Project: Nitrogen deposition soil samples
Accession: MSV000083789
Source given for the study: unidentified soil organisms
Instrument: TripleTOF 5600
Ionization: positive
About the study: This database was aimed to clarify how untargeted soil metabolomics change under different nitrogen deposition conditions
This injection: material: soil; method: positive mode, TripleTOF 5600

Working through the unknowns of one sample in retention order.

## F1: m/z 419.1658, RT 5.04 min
strong (>30%): 119.050 [C8H7O+]
medium (5-30%): 91.054 [C7H7+] 149.020 401.226 95.050 [C6H7O+] 83.048 [C5H7O+] 81.073 69.037
weak (<5%): 137.059 [C8H9O2+]
Which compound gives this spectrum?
Tentative composition C22H27O8+. This scan alone may not settle the call. Estimated probability 0.52.

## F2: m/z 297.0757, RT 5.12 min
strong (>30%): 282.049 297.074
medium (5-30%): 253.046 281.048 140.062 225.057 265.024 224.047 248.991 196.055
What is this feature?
Tentative composition C17H13O5+. This scan alone may not settle the call. Much of the strong signal is not assigned to this ion.

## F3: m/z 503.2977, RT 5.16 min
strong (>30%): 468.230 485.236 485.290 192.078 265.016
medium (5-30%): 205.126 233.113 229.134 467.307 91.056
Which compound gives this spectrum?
Tentative composition C27H44NaO7+.
